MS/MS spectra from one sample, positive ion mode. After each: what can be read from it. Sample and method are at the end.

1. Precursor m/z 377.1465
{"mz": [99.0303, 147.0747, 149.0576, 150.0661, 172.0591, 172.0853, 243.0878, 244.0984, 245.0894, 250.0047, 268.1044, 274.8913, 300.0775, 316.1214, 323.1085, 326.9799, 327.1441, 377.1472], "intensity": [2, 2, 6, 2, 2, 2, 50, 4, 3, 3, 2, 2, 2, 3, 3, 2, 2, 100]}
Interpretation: [M+H]+ of C17H20N4O6; best candidate, uncertain: Riboflavin, Cc1cc2nc3c(=O)[nH]c(=O)nc-3n(CC(O)C(O)C(O)CO)c2cc1C. Confidence 0.68. Retention time: 2.4 min.
Peak formulas, by exact mass: 147.0747 = C5H11N2O3+ | 172.0853 = C10H10N3+ | 244.0984 = C14H14NO3+ | 377.1472 = C17H21N4O6+ (precursor)
Chance of each structure for C17H20N4O6 [M+H]+: Riboflavin, Cc1cc2nc3c(=O)[nH]c(=O)nc-3n(CC(O)C(O)C(O)CO)c2cc1C, p=0.68 | Cc1cc2nc(-c3nnco3)c(=O)n(CC(O)C(O)C(O)CO)c2cc1C, p=0.06 | Cc1cc2nc3[nH]c(=O)n(CC(O)C(O)C(O)CO)c(=O)c3nc2cc1C, p=0.05 | something else, p=0.21

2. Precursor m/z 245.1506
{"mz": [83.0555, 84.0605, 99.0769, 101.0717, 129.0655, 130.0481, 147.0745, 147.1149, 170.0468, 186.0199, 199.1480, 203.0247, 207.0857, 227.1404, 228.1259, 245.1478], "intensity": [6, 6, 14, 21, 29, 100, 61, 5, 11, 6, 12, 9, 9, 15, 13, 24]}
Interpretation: Likely hexanoylglutamine, CCCCCC(=O)NC(CCC(N)=O)C(=O)O or a close isomer (C11H20N2O4, [M+H]+). Confidence 0.75. Retention time: 2.4 min.
Peak formulas, by exact mass: 101.0717 = C4H9N2O+ | 129.0655 = C5H9N2O2+ | 130.0481 = C5H8NO3+ | 147.0745 = C5H11N2O3+ loss of C6H10O | 227.1404 = C11H19N2O3+ loss of H2O | 245.1478 = C11H21N2O4+ (precursor)
Chance of each structure for C11H20N2O4 [M+H]+: hexanoylglutamine, CCCCCC(=O)NC(CCC(N)=O)C(=O)O, p=0.34 | isocaproylglutamine, CC(C)CCC(=O)NC(CCC(N)=O)C(=O)O, p=0.07 | something else, p=0.59

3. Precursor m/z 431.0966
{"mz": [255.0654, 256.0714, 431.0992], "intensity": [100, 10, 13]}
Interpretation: C21H19O10+; most likely C21H18O10 as [M+H]+. No structure assigned. Likely class: Isoflavonoids. This scan alone may not settle the call. Confidence 0.79. Retention time: 2.4 min.
Peak formulas, by exact mass: 255.0654 = C15H11O4+ | 431.0992 = C21H19O10+ (precursor)
Chance of each structure for C21H18O10 [M+H]+: daidzein-7-o-glucuronide, O=C(O)C1OC(Oc2ccc3c(=O)c(-c4ccc(O)cc4)coc3c2)C(O)C(O)C1O, p=0.39 | Daidzein 4'-O-glucuronide, O=C(O)C1OC(Oc2ccc(-c3coc4cc(O)ccc4c3=O)cc2)C(O)C(O)C1O, p=0.05 | something else, p=0.56

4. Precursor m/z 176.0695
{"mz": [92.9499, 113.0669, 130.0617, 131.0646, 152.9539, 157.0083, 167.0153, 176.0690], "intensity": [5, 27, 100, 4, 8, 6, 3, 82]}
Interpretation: Ion formula C10H10NO2+; adduct and structure open. This scan alone may not settle the call. Retention time: 2.5 min.

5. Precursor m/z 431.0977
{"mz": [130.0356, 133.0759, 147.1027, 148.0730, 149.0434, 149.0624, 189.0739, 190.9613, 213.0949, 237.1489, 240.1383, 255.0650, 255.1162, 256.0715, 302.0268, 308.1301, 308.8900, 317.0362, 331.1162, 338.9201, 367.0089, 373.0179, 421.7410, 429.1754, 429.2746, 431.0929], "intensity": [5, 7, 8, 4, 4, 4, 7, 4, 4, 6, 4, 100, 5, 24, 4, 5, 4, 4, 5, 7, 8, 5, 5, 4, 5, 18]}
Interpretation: C21H19O10+; most likely C21H18O10 as [M+H]+. No structure assigned. This scan alone may not settle the call. Confidence 0.79. Retention time: 2.5 min.
Peak formulas, by exact mass: 149.0434 = C5H9O5+ | 255.0650 = C15H11O4+ | 331.1162 = C18H19O6+ loss of C3O4 | 373.0179 = C17H9O10+ loss of C4H10 | 431.0929 = C21H19O10+ (precursor)
Chance of each structure for C21H18O10 [M+H]+: daidzein-7-o-glucuronide, O=C(O)C1OC(Oc2ccc3c(=O)c(-c4ccc(O)cc4)coc3c2)C(O)C(O)C1O, p=0.39 | Daidzein 4'-O-glucuronide, O=C(O)C1OC(Oc2ccc(-c3coc4cc(O)ccc4c3=O)cc2)C(O)C(O)C1O, p=0.05 | something else, p=0.56

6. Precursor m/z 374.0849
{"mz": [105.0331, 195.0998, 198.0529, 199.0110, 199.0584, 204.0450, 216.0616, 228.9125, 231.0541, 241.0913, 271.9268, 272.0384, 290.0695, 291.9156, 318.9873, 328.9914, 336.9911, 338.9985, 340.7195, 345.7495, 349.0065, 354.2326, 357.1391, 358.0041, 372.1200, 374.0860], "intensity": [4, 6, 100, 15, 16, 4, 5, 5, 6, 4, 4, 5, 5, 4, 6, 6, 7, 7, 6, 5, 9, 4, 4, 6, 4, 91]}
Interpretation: C16H17NNaO8+; most likely C16H17NO8 as [M+Na]+. No structure assigned. This scan alone may not settle the call. Confidence 0.80. Retention time: 2.5 min.
Peak formulas, by exact mass: 105.0331 = C7H5O+ | 216.0616 = C10H11NNaO3+ | 374.0860 = C16H17NNaO8+ (precursor)

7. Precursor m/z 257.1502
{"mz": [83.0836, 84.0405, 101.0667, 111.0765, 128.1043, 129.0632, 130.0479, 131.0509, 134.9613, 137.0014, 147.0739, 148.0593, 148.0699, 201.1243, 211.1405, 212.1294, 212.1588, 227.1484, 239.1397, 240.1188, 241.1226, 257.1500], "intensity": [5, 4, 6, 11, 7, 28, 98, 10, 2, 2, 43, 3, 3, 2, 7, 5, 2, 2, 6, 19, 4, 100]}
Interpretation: C12H21N2O4+; most likely C12H20N2O4 as [M+H]+. No structure assigned. Retention time: 2.5 min.

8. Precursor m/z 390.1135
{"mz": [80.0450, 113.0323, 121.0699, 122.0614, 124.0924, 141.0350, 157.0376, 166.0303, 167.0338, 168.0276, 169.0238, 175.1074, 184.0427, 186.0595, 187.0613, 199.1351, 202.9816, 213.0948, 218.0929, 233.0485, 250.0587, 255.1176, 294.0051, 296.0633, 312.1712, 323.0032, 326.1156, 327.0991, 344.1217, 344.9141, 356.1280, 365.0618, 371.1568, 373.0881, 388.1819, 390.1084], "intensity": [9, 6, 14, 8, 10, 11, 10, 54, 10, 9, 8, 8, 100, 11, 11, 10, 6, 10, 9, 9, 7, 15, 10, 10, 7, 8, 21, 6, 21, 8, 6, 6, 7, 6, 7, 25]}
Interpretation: Likely cefprozil, CC=CC1=C(C(=O)O)N2C(=O)C(NC(=O)C(N)c3ccc(O)cc3)C2SC1 or a close isomer (C18H19N3O5S, [M+H]+). Confidence 0.78. Retention time: 2.6 min.
Peak formulas, by exact mass: 122.0614 = C4H12NOS+ | 157.0376 = C9H5N2O+ | 166.0303 = C8H8NOS+ | 168.0276 = C7H6NO4+ | 169.0238 = C6H5N2O4+ | 184.0427 = C8H10NO2S+ | 233.0485 = C9H13O5S+ | 250.0587 = C14H8N3O2+ | 296.0633 = C15H10N3O4+ loss of C3H10OS | 344.1217 = C17H18N3O5+ loss of CH2S | 390.1084 = C18H20N3O5S+ (precursor)
Chance of each structure for C18H19N3O5S [M+H]+: cefprozil, CC=CC1=C(C(=O)O)N2C(=O)C(NC(=O)C(N)c3ccc(O)cc3)C2SC1, p=0.78 | CCC1OC(=O)C2=C1CSC1C(NC(=O)C(N)c3ccc(O)cc3)C(=O)N21, p=0.03 | CCC1OC(=O)C2=C1CSC(C1NC(=O)C(c3ccc(O)cc3)NC1=O)N2, p=0.03 | something else, p=0.16

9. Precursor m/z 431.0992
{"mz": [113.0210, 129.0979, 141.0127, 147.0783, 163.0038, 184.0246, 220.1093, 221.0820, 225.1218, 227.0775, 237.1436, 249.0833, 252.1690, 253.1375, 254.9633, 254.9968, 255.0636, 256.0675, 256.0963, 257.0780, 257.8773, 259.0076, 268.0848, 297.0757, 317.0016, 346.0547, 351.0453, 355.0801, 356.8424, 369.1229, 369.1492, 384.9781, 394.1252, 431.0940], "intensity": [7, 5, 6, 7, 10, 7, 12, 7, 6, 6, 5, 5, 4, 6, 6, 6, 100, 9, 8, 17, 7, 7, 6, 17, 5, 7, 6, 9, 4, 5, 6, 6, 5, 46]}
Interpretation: Ion formula probably C21H19O10+. Confidence 0.52. Retention time: 2.6 min.
Peak formulas, by exact mass: 147.0783 = C10H11O+ | 221.0820 = C12H13O4+ | 255.0636 = C15H11O4+ | 257.0780 = C15H13O4+ | 259.0076 = C9H7O9+ | 297.0757 = C17H13O5+ | 351.0453 = C19H11O7+ loss of C2H8O3 | 355.0801 = C19H15O7+ loss of C2H4O3 | 431.0940 = C21H19O10+ (precursor)

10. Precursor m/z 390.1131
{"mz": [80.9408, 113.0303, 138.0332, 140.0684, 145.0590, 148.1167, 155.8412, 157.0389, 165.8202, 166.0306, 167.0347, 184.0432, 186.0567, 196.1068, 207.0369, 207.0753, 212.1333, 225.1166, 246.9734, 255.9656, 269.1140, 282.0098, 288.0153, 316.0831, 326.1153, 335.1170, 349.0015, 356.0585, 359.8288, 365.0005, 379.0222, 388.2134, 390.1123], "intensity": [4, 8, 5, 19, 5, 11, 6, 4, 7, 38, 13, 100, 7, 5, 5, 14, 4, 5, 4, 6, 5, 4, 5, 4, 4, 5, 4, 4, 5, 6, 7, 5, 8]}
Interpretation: Likely cefprozil, CC=CC1=C(C(=O)O)N2C(=O)C(NC(=O)C(N)c3ccc(O)cc3)C2SC1 or a close isomer (C18H19N3O5S, [M+H]+). Confidence 0.71. Retention time: 2.7 min.
Peak formulas, by exact mass: 140.0684 = C7H10NO2+ | 145.0590 = C5H9N2O3+ | 157.0389 = C9H5N2O+ | 166.0306 = C8H8NOS+ | 184.0432 = C8H10NO2S+ | 186.0567 = C8H12NO2S+ | 196.1068 = C9H14N3O2+ | 207.0369 = C9H7N2O4+ | 207.0753 = C10H11N2O3+ | 390.1123 = C18H20N3O5S+ (precursor)
Chance of each structure for C18H19N3O5S [M+H]+: cefprozil, CC=CC1=C(C(=O)O)N2C(=O)C(NC(=O)C(N)c3ccc(O)cc3)C2SC1, p=0.71 | CCC1OC(=O)C2=C1CSC(C1NC(=O)C(c3ccc(O)cc3)NC1=O)N2, p=0.08 | CCC1OC(=O)C2=C1CSC1C(NC(=O)C(N)c3ccc(O)cc3)C(=O)N21, p=0.05 | NC(C(=O)NC1C(=O)N2C(C(=O)O)=C(C3CC3)CSC12)c1ccc(O)cc1, p=0.03 | something else, p=0.13

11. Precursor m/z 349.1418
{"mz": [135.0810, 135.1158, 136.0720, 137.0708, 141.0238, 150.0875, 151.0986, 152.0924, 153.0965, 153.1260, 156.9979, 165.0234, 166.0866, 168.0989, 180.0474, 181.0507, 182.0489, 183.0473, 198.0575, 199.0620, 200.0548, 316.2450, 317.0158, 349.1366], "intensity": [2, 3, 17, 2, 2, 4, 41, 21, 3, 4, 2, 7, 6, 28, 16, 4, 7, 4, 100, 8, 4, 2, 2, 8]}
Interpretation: Ion formula probably C20H22NaO4+. Another ion of the same compound would help confirm this. Much of the strong signal is not assigned to this ion. Retention time: 2.7 min.

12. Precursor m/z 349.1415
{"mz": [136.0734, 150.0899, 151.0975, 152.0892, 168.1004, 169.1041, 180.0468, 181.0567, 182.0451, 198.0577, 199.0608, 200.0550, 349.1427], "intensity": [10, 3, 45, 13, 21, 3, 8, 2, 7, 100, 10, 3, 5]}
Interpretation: Ion formula probably C20H22NaO4+. Another ion of the same compound would help confirm this. Much of the strong signal is not assigned to this ion. Retention time: 2.7 min.

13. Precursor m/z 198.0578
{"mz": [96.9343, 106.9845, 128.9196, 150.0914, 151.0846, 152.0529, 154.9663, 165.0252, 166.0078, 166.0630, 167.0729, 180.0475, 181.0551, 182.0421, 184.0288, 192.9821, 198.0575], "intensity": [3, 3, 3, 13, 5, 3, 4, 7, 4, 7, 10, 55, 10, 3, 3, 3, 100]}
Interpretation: Reads as metal adduct ion. Confidence 0.53. Retention time: 2.7 min.

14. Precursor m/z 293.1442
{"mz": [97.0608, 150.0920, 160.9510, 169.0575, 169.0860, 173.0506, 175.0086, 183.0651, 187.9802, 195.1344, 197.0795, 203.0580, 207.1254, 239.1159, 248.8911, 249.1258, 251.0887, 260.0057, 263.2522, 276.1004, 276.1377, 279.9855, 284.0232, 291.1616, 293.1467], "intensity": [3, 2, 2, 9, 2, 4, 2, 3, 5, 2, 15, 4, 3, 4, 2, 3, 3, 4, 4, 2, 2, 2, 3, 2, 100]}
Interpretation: Ion formula probably C13H22N2NaO4+. This scan alone may not settle the call. Retention time: 2.8 min.

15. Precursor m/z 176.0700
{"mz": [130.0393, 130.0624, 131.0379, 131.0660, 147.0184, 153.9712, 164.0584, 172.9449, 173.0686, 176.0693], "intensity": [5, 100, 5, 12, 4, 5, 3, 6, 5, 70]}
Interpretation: Ion formula C10H10NO2+; adduct and structure open. Retention time: 2.8 min.

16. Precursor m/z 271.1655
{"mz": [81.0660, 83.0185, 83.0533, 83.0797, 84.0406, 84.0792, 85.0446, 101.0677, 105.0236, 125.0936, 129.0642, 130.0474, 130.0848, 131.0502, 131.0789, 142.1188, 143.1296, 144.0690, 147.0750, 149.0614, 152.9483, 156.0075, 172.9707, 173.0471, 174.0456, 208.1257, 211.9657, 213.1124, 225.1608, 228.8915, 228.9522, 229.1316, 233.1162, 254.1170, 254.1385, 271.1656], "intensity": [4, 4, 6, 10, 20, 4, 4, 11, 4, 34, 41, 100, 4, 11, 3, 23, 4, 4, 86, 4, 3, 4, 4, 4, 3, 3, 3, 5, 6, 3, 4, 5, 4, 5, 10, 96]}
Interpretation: Ion formula C13H23N2O4+; adduct and structure open. This scan alone may not settle the call. Retention time: 2.8 min.

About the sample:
Species: Homo sapiens
Acquired on: maXis
Clinical group: healthy
Material: urine
Project: DrugMetabolism
